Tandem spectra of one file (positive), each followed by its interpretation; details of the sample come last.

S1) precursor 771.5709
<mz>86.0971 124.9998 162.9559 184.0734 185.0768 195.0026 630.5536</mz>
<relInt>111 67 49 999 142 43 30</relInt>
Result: Tentative composition C43H81NO8P+. RT = 1010 s

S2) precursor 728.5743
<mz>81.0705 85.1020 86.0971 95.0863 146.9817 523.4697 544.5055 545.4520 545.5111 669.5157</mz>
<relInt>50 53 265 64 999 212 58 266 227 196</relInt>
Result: Likely the lipid SM 34:0;O2 (C39H81N2O6P, [M+Na]+). What was isolated is the M+1 isotope of that ion. Estimated probability 0.81. RT = 1065 s

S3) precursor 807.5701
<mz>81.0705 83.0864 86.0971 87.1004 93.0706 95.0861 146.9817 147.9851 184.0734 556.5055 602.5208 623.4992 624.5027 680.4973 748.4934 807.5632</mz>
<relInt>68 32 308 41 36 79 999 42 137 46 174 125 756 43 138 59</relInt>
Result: Tentatively the lipid PC O-36:4;O (C44H82NO8P, [M+Na]+). What was isolated is the M+1 isotope of that ion. Estimated probability 0.63. RT = 1087 s

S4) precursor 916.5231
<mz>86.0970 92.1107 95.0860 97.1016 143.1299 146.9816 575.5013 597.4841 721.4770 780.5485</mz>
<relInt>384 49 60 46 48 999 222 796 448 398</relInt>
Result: By mass alone: 95.0860 C7H11+, 86.0970 C5H12N+. Possible markers: 86.0970 (leucine or isoleucine immonium). No confident formula. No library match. RT = 1025 s

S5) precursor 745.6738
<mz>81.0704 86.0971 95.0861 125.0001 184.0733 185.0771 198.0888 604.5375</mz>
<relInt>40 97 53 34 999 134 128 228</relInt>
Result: By mass alone: 95.0861 C7H11+, 86.0971 C5H12N+. No confident formula. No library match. RT = 1010 s

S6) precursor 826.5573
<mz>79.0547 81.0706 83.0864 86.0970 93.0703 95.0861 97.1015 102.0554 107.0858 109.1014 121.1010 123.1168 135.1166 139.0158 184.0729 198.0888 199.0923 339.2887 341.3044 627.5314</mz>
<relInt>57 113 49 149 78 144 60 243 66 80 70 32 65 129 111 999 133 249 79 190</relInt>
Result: Tentative composition C45H81NO10P+. Estimated probability 0.51. RT = 1023 s.
Peak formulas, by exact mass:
- 79.0547: C6H7+
- 81.0706: C6H9+
- 83.0864: C6H11+
- 86.0970: C5H12N+
- 93.0703: C7H9+
- 95.0861: C7H11+
- 97.1015: C7H13+
- 102.0554: C4H8NO2+
- 107.0858: C8H11+
- 109.1014: C8H13+
- 121.1010: C9H13+
- 135.1166: C10H15+
- 139.0158: C3H8O4P+
- 184.0729: C9H12O4+•
- 198.0888: C6H17NO4P+

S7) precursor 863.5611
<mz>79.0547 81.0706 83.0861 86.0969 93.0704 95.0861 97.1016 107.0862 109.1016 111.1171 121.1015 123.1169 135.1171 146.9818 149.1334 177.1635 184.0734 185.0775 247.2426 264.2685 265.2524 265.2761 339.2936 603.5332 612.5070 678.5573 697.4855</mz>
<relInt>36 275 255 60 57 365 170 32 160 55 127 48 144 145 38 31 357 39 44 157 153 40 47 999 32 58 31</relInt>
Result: By mass alone: 135.1171 C10H15+, 121.1015 C9H13+, 111.1171 C8H15+, 109.1016 C8H13+, 97.1016 C7H13+, 95.0861 C7H11+, 93.0704 C7H9+, 86.0969 C5H12N+, 83.0861 C6H11+, 81.0706 C6H9+. No confident formula. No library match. RT = 992 s

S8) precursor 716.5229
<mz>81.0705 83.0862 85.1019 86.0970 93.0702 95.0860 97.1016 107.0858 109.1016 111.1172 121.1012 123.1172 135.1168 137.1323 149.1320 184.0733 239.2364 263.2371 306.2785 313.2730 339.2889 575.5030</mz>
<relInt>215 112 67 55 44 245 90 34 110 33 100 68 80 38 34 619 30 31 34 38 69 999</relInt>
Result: Ion formula C39H75NO8P+; adduct and structure open. Estimated probability 1.00. RT = 1092 s.
Peak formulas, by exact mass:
- 81.0705: C6H9+
- 83.0862: C6H11+
- 85.1019: C6H13+
- 86.0970: C5H12N+
- 93.0702: C7H9+
- 95.0860: C7H11+
- 97.1016: C7H13+
- 109.1016: C8H13+
- 121.1012: C9H13+
- 123.1172: C9H15+
- 135.1168: C10H15+
- 184.0733: C5H15NO4P+

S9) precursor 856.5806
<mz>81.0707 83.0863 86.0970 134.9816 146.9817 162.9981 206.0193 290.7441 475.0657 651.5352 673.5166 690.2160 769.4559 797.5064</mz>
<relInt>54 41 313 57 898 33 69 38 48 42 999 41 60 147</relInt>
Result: Likely the lipid PC 40:6 (C48H84NO8P, [M+Na]+). Estimated probability 0.78. RT = 1065 s.
Peak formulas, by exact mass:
- 81.0707: C6H9+
- 83.0863: C6H11+
- 86.0970: C5H12N+
- 134.9816: CH5NaO4P+
- 146.9817: C2H5NaO4P+
- 206.0193: C4H10NNaO5P+
- 673.5166: C36H75NaO7P+

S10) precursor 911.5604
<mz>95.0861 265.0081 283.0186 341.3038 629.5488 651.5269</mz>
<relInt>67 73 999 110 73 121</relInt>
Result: Ion formula C47H85NaO13P+; adduct and structure open. RT = 1103 s

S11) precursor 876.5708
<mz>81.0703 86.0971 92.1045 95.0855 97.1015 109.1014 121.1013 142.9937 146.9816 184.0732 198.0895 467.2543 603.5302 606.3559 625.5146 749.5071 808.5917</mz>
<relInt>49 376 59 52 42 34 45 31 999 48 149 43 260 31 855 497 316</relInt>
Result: By mass alone: 95.0855 C7H11+, 86.0971 C5H12N+. No confident formula. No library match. RT = 996 s

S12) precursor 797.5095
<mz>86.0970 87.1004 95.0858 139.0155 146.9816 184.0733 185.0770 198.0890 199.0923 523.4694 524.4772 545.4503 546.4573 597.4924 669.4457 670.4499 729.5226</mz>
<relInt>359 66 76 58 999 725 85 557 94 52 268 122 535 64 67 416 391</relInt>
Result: By mass alone: 95.0858 C7H11+, 86.0970 C5H12N+. No confident formula. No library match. RT = 999 s

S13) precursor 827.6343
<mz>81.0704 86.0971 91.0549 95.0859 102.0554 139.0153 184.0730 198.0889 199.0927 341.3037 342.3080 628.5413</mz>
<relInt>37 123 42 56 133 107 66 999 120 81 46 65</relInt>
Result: Tentative composition C47H89NO8P+. RT = 1065 s

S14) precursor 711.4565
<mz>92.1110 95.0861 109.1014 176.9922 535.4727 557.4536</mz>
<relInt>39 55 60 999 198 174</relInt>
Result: By mass alone: 109.1014 C8H13+, 95.0861 C7H11+. No confident formula. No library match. RT = 1075 s

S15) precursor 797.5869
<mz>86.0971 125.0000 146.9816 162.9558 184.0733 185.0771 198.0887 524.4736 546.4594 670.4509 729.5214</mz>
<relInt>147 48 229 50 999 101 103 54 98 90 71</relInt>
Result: Tentative composition C45H83NO8P+. RT = 1045 s

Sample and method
Sample origin: Homo sapiens
Acquired on: Exactive (Thermo Scientific)
Study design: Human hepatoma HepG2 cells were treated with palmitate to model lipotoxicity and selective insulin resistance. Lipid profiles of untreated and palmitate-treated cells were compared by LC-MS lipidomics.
Run details: treatment: untreated control; extract: chloroform/methanol; strain: HepG2; material: hepatoma cells
Title: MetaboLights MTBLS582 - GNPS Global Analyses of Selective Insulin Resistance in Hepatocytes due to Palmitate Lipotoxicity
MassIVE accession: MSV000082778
